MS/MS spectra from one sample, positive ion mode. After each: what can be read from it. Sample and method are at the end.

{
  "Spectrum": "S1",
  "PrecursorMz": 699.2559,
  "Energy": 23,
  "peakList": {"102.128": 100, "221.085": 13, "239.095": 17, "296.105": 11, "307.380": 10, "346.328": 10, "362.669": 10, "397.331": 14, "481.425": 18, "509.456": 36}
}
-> Formula: undetermined. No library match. The spectrum may be mixed. Retention 19.2 min.

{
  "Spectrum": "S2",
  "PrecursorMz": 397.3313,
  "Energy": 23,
  "peakList": {"57.070": [7, "C4H9+"], "71.086": [3, "C5H11+"], "81.070": [8, "C6H9+"], "85.101": [2, "C6H13+"], "95.086": [2, "C7H11+"], "99.080": [2, "C6H11O+"], "109.101": [2, "C8H13+"], "127.112": [13, "C8H15O+"], "155.143": [9, "C10H19O+"], "397.331": [100, "C24H45O4+ precursor"]}
}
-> Composition C24H45O4+; not identified further. Likely class: Fatty Acyls. Retention 19.3 min.
Ranked candidates for C24H46O5 [M+H-H2O]+: [2-(hydroxymethyl)-2-(octanoyloxymethyl)butyl] decanoate, CCCCCCCCCC(=O)OCC(CC)(CO)COC(=O)CCCCCCC: 0.18 | not listed: 0.82

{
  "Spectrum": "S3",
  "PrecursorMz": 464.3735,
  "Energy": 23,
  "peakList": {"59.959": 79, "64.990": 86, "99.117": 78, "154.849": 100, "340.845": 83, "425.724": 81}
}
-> Best ion formula, uncertain: C28H50NO4+. Some main peaks are unassigned, so the spectrum may be mixed. The spectrum may be mixed. Retention 19.8 min.

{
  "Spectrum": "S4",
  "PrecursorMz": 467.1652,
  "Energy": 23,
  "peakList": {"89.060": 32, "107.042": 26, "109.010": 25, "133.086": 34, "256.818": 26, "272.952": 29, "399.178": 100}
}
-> Formula: undetermined. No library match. Retention 19.9 min.

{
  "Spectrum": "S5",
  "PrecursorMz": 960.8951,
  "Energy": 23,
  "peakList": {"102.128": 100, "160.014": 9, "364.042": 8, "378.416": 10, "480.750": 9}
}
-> Best ion formula, uncertain: C61H118NO6+. Retention 20.1 min.

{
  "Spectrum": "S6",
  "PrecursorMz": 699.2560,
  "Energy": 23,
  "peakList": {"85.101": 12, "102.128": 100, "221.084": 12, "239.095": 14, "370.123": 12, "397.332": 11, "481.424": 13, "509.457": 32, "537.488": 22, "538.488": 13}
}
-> Formula: undetermined. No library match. The spectrum may be mixed. Retention 20.9 min.

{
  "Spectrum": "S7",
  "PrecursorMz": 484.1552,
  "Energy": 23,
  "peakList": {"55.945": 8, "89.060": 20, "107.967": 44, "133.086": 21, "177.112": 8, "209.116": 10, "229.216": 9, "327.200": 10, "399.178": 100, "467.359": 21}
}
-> Formula: undetermined. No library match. The spectrum may be mixed. Retention 21.0 min.

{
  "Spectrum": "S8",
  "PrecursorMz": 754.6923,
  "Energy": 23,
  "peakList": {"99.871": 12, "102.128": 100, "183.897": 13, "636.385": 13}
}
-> Best ion formula, uncertain: C46H92NO6+. Retention 21.2 min.

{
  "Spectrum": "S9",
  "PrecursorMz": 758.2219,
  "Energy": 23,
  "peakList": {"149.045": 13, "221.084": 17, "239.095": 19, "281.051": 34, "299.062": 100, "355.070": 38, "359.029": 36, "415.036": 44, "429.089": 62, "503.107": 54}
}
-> Formula: undetermined. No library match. Retention 21.3 min.

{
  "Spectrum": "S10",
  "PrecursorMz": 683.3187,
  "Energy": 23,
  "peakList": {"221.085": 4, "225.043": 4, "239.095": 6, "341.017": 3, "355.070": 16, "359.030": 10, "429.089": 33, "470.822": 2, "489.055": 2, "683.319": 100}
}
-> Likely siloxane background ion. Retention 21.3 min.

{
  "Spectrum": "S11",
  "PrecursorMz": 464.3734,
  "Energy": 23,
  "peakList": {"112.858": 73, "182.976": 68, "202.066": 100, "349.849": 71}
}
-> Composition C28H50NO4+; not identified further. Some main peaks are unassigned, so the spectrum may be mixed. The spectrum may be mixed. Retention 21.4 min.

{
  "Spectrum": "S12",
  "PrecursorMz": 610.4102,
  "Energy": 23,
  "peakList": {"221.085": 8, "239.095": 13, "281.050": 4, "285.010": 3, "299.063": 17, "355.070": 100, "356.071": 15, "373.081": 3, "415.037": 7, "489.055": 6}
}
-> Likely siloxane background ion. The spectrum may be mixed. Retention 21.5 min.

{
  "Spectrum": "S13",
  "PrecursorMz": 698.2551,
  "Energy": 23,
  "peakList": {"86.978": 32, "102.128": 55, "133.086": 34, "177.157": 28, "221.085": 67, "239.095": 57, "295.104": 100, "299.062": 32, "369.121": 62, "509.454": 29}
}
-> Formula: undetermined. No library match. The spectrum may be mixed. Retention 21.9 min.

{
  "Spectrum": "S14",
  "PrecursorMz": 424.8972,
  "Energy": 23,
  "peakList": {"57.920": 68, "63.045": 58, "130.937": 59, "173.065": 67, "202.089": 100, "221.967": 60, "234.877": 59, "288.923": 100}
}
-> Likely inorganic or metal-containing ion. The spectrum may be mixed. Retention 22.1 min.

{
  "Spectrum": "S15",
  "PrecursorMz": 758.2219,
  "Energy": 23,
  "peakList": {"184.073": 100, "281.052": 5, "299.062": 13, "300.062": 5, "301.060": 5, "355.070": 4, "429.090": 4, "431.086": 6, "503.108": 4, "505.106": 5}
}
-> Likely siloxane background ion. This scan alone may not settle the call. Retention 22.3 min.

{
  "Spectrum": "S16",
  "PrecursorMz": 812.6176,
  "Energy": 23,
  "peakList": {"107.967": 9, "184.073": [100, "C5H15NO4P+"], "207.998": 32, "219.788": 10, "241.752": 10, "247.747": 10, "339.063": 10, "570.563": 12, "651.458": 11, "684.736": 10}
}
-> Likely formula C46H86NO8P ([M+H]+, ion C46H87NO8P+). This scan alone may not settle the call. The spectrum may be mixed. Retention 22.4 min.

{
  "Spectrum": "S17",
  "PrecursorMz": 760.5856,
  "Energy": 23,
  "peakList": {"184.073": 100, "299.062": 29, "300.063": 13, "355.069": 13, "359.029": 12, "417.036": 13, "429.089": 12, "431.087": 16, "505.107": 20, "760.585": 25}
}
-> Likely formula C42H82NO8P ([M+H]+, ion C42H83NO8P+). The spectrum may be mixed. Retention 22.5 min.

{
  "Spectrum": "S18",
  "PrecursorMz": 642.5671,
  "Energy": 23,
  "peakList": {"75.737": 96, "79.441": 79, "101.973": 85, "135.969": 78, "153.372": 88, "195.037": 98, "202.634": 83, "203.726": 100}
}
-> Composition C38H76NO6+; not identified further. This scan alone may not settle the call. Some main peaks are unassigned, so the spectrum may be mixed. Retention 22.6 min.

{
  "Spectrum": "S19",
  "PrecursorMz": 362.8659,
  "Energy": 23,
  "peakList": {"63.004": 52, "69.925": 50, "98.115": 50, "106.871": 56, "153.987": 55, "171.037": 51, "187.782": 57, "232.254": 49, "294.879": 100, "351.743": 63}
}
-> Likely inorganic or metal-containing ion. The spectrum may be mixed. Retention 22.7 min.

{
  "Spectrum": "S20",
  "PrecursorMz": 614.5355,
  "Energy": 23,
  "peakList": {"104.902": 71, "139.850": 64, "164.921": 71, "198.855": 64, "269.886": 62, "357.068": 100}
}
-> Likely inorganic or metal-containing ion. The spectrum may be mixed. Retention 22.8 min.

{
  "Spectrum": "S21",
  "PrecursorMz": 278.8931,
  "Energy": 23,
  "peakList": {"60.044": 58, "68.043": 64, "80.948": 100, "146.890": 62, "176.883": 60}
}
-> Likely inorganic or metal-containing ion. The spectrum may be mixed. Retention 23.2 min.

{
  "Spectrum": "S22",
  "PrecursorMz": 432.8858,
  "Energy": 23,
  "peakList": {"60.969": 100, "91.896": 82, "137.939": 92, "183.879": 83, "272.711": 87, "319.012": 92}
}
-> Likely inorganic or metal-containing ion. Retention 23.3 min.

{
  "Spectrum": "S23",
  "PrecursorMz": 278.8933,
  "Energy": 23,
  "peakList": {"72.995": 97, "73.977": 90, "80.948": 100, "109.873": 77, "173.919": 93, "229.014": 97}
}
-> Likely inorganic or metal-containing ion. Retention 23.7 min.

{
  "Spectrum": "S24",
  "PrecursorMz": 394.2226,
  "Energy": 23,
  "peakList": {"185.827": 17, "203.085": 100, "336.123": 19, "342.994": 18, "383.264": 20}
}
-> Tentative formulas, best first: C21H32NO6+, score 0.25. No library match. Retention 24.0 min.

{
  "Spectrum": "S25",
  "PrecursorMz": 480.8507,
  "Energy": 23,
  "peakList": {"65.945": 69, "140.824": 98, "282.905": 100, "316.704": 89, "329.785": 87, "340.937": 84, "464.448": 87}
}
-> Likely inorganic or metal-containing ion. Retention 24.1 min.

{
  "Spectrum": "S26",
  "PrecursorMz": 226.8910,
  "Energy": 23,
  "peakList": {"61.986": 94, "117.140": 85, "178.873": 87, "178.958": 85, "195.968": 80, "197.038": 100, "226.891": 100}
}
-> Likely inorganic or metal-containing ion. Retention 24.1 min.

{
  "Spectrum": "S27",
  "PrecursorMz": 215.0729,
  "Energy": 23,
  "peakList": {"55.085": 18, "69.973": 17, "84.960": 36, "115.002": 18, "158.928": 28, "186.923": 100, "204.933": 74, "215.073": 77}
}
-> Likely inorganic or metal-containing ion. The spectrum may be mixed. Retention 24.2 min.

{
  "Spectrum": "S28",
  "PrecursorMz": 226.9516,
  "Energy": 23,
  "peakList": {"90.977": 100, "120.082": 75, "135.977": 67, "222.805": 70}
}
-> Likely inorganic or metal-containing ion. Retention 24.2 min.

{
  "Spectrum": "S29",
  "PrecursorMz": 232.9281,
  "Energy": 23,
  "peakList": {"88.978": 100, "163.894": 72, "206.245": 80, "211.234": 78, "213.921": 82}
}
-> Likely inorganic or metal-containing ion. Retention 24.6 min.

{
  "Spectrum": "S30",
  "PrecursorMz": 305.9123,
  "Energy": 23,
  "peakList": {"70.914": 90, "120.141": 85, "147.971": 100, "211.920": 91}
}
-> Likely inorganic or metal-containing ion. Retention 24.7 min.

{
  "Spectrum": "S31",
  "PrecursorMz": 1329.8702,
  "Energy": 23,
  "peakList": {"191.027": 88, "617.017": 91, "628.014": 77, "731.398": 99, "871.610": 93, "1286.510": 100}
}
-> Best ion formula, uncertain: C65H118N12NaO15+. Another ion of the same compound would help confirm this. Some main peaks are unassigned, so the spectrum may be mixed. Retention 25.0 min.

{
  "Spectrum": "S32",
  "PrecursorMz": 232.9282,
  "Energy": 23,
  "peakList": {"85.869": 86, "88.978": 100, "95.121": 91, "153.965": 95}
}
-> Likely inorganic or metal-containing ion. Retention 25.0 min.

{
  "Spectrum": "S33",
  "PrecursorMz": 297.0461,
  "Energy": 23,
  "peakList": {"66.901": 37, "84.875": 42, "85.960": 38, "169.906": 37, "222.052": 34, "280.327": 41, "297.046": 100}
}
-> Likely inorganic or metal-containing ion. Retention 25.1 min.

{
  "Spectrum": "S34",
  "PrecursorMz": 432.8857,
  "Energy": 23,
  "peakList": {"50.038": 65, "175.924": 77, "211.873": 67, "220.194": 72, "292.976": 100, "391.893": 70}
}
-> Likely inorganic or metal-containing ion. Retention 25.2 min.

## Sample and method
Species: Homo sapiens
Mass spectrometer: Thermo Orbitrap Exploris 240
Sample: strain: HFF-hTERT fibroblasts; material: cultured fibroblast cells; time: 72 hours post infection; treatment: mock infection; chromatography: Reversed phase; Phenomenex Kinetex C18 (100 x 2.1mm,2.6um); sample source: Primary human fibroblast cells (HFF)
Study: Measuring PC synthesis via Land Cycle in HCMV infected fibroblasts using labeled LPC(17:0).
